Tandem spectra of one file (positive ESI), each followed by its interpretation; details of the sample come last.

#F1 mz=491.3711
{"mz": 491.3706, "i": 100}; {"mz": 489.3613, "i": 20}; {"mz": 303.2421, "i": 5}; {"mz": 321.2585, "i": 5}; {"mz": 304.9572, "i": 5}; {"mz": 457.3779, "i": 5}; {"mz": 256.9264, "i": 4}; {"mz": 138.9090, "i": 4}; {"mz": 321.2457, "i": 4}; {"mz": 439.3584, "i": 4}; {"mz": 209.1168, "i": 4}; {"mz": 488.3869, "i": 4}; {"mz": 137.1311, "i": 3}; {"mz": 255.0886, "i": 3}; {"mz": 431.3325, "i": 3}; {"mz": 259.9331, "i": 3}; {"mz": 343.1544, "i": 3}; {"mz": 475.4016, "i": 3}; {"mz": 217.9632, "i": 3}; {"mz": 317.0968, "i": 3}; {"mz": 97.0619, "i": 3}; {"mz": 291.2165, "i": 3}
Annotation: Tentative composition C30H51O5+. A better scan would help confirm this. Observed at 5.4 min.

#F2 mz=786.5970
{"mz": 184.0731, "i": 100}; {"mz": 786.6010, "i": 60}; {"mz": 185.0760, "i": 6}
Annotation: Tentative composition C44H85NO8P+. Likely class: Glycerophospholipids. Observed at 5.7 min.

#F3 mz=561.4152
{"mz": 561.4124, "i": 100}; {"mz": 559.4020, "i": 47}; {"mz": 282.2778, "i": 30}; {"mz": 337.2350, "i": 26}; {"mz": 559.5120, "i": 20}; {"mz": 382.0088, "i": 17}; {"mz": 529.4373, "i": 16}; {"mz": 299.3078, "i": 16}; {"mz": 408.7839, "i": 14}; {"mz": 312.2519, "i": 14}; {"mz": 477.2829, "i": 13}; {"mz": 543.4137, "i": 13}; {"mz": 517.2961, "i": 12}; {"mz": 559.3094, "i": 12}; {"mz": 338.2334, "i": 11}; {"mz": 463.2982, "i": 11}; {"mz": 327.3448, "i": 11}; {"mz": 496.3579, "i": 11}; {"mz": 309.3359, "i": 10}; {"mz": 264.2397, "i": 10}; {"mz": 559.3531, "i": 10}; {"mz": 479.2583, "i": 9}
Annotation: Tentative composition C32H58NaO6+. A better scan would help confirm this. Observed at 5.3 min.

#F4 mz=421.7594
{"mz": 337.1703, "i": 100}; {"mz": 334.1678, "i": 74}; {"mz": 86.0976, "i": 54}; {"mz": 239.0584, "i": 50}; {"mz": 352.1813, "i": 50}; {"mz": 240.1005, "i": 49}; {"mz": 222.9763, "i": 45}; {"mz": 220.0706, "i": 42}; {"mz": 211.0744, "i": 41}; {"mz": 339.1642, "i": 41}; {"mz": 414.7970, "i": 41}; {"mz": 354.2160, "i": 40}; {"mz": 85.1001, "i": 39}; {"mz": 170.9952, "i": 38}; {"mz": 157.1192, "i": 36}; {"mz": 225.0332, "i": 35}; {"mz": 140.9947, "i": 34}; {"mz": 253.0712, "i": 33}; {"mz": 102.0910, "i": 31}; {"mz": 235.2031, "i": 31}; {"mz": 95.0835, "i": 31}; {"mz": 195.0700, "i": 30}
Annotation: By mass alone: 86.0976 C5H12N+, 85.1001 C6H13+. No formula scored well. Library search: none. Observed at 5.5 min.

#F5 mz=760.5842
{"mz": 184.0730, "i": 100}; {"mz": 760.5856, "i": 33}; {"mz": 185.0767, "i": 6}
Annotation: Ion C42H83NO8P+, likely [M+H]+ of C42H82NO8P; structure open. Likely class: Glycerophospholipids. A better scan would help confirm this. Observed at 5.5 min.

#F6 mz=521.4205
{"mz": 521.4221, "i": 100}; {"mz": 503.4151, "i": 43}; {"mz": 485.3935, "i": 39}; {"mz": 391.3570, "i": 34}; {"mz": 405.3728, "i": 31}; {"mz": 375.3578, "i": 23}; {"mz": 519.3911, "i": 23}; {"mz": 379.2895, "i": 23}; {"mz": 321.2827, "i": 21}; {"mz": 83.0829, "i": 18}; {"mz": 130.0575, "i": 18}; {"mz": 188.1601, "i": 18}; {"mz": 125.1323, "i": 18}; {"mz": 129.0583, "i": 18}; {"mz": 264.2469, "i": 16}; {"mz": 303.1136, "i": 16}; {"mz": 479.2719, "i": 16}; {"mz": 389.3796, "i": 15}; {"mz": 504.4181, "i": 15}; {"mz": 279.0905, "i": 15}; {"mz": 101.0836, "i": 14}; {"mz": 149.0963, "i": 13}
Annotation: Tentative composition C32H57O5+. A better scan would help confirm this. Observed at 5.4 min.

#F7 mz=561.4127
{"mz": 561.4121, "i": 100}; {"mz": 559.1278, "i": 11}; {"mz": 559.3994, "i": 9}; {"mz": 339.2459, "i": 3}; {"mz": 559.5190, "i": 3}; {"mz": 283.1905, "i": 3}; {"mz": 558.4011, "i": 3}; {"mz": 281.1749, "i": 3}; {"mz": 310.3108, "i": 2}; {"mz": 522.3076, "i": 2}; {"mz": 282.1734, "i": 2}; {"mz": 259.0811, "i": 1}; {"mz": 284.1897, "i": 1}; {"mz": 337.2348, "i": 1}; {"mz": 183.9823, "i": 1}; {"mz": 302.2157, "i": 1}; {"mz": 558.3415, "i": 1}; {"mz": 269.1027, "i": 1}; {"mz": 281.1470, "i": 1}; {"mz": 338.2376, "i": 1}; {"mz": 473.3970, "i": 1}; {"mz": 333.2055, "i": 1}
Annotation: Tentative composition C32H58NaO6+. A better scan would help confirm this. Observed at 5.4 min.

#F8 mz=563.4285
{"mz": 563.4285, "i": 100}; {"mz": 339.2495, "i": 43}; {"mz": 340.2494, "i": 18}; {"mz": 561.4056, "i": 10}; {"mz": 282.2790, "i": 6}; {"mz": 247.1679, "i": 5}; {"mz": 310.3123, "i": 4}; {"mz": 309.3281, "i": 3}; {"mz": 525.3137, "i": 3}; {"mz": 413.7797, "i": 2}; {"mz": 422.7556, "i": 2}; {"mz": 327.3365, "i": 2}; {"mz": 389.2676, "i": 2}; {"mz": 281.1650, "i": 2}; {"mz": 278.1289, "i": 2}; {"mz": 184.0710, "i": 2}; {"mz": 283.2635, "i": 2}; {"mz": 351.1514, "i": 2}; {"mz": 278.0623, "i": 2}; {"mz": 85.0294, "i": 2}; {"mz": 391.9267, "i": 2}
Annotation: Ion C32H60NaO6+, likely [M+Na]+ of C32H60O6; structure open. A better scan would help confirm this. Observed at 5.5 min.
Peak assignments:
  85.0294 C4H5O2+
  283.2635 C18H35O2+
  389.2676 C22H38NaO4+
  563.4285 C32H60NaO6+ (precursor)

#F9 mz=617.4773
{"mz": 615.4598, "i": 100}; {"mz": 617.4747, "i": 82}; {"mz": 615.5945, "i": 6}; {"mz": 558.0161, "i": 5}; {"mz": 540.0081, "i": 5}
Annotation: Tentative composition C36H66NaO6+. A better scan would help confirm this. Observed at 5.7 min.

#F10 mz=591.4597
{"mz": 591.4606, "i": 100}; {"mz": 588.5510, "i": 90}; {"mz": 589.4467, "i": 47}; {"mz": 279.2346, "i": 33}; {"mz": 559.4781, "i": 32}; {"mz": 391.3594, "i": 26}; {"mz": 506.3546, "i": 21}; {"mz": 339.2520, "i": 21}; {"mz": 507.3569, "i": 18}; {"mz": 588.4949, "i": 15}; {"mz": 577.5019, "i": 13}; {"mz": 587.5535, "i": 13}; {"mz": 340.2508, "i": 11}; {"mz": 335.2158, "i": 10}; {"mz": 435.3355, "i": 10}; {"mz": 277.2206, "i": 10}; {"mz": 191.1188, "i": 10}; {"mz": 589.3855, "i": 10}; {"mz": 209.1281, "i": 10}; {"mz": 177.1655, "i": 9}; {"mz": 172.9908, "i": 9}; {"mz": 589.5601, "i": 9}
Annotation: Tentative composition C36H63O6+. A better scan would help confirm this. Much of the strong signal is not assigned to this ion. Observed at 5.7 min.

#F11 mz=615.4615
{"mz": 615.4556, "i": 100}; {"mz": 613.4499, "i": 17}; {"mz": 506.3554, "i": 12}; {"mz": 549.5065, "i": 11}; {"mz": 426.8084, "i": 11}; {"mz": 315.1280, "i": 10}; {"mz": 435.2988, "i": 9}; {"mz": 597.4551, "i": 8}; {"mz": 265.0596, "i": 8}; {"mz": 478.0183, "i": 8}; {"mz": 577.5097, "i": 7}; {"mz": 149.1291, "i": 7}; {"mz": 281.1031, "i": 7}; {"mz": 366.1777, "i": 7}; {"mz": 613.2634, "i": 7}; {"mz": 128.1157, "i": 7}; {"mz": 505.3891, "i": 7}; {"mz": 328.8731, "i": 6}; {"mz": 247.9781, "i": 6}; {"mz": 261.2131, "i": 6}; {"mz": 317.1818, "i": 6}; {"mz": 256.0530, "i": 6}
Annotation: Tentative composition C38H63O6+. A better scan would help confirm this. Observed at 5.6 min.

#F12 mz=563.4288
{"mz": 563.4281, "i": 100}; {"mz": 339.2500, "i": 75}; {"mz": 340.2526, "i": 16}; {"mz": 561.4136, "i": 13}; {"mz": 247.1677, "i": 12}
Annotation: Tentative composition C34H59O6+. A better scan would help confirm this. Observed at 5.5 min.
Peak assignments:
  247.1677 C16H23O2+
  339.2500 C20H35O4+
  563.4281 C34H59O6+ (precursor)

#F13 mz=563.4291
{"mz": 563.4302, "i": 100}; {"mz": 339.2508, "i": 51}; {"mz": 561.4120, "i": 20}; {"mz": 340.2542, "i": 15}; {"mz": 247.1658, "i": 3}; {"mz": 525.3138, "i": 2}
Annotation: Tentative composition C32H60NaO6+. Observed at 5.4 min.

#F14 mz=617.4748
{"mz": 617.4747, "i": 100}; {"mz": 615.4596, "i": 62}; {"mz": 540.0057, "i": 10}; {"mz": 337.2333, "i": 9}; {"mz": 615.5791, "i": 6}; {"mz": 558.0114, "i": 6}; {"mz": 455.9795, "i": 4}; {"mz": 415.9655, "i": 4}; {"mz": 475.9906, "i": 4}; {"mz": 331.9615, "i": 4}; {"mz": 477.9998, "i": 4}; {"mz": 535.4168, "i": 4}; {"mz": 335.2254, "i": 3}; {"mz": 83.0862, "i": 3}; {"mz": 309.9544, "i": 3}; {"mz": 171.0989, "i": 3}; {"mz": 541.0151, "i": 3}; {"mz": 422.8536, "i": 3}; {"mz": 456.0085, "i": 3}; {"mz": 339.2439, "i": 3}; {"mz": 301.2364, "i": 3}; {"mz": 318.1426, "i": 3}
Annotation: Tentative composition C36H66NaO6+. A better scan would help confirm this. Observed at 5.7 min.

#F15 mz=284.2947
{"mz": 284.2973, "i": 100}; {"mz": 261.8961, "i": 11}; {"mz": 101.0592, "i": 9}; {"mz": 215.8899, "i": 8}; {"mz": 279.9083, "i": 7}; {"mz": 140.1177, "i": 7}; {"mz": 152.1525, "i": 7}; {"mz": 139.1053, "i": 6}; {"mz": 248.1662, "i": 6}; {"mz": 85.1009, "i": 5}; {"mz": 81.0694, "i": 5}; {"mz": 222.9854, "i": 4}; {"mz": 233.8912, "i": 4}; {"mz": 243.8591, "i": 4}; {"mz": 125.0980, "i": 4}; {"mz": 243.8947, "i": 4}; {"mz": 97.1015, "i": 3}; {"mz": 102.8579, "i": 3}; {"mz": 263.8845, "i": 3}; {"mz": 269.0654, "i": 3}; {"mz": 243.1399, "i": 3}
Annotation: By mass alone: 97.1015 C7H13+, 85.1009 C6H13+. No formula scored well. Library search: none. Observed at 5.5 min.

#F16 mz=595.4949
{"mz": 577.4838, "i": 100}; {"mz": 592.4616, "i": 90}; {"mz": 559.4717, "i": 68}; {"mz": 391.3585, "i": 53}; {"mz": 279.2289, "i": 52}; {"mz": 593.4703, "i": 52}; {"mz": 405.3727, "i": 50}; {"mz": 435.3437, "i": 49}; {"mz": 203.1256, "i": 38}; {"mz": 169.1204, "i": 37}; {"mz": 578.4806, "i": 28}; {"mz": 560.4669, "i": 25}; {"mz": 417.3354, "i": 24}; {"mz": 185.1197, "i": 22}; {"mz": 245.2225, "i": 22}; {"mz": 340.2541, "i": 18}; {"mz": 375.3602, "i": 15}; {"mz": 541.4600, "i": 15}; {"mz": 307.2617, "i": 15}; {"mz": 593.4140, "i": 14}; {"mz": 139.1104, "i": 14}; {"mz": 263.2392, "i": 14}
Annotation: Tentative composition C36H67O6+. Observed at 5.7 min.
Peak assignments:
  139.1104 C9H15O+
  169.1204 C10H17O2+
  203.1256 C10H19O4+
  279.2289 C18H31O2+
  307.2617 C20H35O2+
  375.3602 C26H47O+
  391.3585 C26H47O2+
  405.3727 C27H49O2+
  435.3437 C27H47O4+
  541.4600 C36H61O3+ (3 H2O lost)
  559.4717 C36H63O4+ (2 H2O lost)
  577.4838 C36H65O5+ (H2O lost)

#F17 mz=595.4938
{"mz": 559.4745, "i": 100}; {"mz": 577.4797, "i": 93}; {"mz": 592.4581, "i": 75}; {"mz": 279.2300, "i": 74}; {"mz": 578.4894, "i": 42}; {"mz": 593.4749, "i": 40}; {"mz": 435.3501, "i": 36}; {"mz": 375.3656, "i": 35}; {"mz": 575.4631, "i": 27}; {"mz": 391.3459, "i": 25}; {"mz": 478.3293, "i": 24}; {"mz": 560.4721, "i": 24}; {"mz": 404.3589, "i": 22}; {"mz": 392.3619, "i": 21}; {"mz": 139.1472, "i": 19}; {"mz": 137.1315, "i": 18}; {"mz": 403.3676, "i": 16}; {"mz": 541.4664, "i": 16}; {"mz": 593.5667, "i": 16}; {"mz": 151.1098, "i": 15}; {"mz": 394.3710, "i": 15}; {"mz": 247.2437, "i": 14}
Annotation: Tentative composition C36H67O6+. Observed at 5.7 min.

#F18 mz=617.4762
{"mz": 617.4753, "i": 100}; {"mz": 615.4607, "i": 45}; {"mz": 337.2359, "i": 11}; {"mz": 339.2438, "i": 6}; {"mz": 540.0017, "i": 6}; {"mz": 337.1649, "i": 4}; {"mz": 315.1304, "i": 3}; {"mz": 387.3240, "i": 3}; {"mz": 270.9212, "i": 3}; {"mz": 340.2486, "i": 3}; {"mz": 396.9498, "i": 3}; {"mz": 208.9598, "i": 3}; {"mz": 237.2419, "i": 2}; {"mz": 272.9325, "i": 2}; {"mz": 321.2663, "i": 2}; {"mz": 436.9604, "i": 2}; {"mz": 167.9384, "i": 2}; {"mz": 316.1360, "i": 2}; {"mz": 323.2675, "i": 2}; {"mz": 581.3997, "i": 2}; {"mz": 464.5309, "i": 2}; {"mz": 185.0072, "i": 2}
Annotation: Tentative composition C36H66NaO6+. A better scan would help confirm this. Observed at 5.7 min.

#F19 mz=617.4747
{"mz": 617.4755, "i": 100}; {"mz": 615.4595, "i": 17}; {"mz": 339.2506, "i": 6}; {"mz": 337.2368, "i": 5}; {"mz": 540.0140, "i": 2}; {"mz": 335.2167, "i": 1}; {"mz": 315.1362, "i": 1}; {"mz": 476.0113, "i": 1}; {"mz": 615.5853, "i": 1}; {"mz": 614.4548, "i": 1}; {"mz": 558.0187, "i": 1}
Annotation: Ion C36H66NaO6+, likely [M+Na]+ of C36H66O6; structure open. Observed at 5.7 min.

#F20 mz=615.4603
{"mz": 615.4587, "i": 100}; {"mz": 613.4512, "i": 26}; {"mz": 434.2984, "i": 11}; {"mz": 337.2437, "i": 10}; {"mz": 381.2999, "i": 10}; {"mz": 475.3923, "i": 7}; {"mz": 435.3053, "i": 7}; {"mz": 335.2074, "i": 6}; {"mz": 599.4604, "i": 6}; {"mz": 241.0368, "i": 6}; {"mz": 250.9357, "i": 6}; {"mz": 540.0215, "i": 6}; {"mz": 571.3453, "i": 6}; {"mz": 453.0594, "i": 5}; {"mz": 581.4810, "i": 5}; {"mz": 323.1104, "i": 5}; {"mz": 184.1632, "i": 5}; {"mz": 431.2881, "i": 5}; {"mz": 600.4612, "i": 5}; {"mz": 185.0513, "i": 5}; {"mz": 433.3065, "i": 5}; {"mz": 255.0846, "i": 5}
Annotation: Tentative composition C38H63O6+. A better scan would help confirm this. Observed at 5.6 min.

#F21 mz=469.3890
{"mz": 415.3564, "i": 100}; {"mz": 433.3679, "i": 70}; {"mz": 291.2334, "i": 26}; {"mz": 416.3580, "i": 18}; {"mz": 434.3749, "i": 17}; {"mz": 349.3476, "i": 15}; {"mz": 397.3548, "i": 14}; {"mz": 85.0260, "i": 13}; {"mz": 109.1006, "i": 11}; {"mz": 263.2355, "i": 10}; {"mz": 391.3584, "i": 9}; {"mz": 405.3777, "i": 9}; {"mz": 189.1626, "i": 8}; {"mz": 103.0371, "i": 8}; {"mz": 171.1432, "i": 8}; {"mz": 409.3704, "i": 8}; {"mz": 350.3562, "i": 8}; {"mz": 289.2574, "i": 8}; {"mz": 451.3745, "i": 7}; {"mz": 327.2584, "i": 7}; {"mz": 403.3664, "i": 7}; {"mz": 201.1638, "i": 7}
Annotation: Tentative composition C28H53O5+. Observed at 5.4 min.
Peak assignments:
  103.0371 C4H7O3+
  109.1006 C8H13+
  189.1626 C14H21+
  201.1638 C15H21+
  263.2355 C18H31O+
  349.3476 C24H45O+
  391.3584 C26H47O2+ (C2H6O3 lost)
  415.3564 C28H47O2+ (3 H2O lost)
  433.3679 C28H49O3+ (2 H2O lost)
  451.3745 C28H51O4+ (H2O lost)

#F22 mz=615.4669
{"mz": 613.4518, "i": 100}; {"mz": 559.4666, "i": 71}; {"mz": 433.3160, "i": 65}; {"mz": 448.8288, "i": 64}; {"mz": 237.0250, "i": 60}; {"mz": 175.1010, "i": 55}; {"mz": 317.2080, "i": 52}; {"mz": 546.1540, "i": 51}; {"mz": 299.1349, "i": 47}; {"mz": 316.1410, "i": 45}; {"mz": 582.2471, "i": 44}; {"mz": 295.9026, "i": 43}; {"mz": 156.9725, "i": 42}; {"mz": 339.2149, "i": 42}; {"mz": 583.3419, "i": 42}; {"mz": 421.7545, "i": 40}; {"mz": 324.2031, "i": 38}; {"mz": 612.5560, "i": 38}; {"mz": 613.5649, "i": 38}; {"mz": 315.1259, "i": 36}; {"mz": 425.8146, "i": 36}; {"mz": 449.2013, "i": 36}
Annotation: Tentative composition C38H63O6+. A better scan would help confirm this. Observed at 5.6 min.

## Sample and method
Sample origin: Homo sapiens
MS platform: maXis
Project: DrugMetabolism
